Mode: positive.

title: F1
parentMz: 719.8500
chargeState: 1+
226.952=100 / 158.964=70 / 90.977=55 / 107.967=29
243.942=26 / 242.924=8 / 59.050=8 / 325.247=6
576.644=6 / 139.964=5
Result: Likely salt cluster ion: C9H9NO21Na11+. Observed at 7.7 min.

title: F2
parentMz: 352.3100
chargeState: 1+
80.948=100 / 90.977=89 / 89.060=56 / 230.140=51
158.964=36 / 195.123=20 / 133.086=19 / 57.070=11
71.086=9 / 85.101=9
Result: Low-mass fragments fit 89.060 C4H9O2+, 85.101 C6H13+, 71.086 C5H11+, 57.070 C4H9+. Observed at 4.1 min.

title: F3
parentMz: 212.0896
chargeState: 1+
130.086=100 C6H12NO2+ loss of C2H3NaO2 / 149.060=40 / 88.076=37 C4H10NO+ / 85.028=28 C4H5O2+
105.034=25 C7H5O+ / 212.089=24 C8H15NNaO4+ (precursor) / 86.060=21 C4H8NO+ / 97.101=15 C7H13+
99.044=10 C5H7O2+ / 83.086=10 C6H11+
Result: C8H15NNaO4+; most likely C8H15NO4 as [M+Na]+. No structure assigned. Another ion of the same compound would help confirm this. Observed at 5.3 min.

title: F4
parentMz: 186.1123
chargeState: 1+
101.060=100 C5H9O2+ loss of C4H7NO / 87.044=35 C4H7O2+ loss of C5H9NO / 186.113=34 C9H16NO3+ (precursor) / 117.980=23
88.022=20 / 116.972=16 / 119.975=13 / 118.968=11
84.960=11 / 114.956=10
Result: Best ion formula, uncertain: C9H16NO3+. Observed at 4.3 min.

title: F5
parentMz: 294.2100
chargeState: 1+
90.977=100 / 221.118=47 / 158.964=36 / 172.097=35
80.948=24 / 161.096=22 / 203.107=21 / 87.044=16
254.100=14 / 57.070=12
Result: Low-mass fragments fit 87.044 C4H7O2+, 57.070 C4H9+. Observed at 4.2 min.

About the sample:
Acquired on: Q Exactive
Run type: blank
Method: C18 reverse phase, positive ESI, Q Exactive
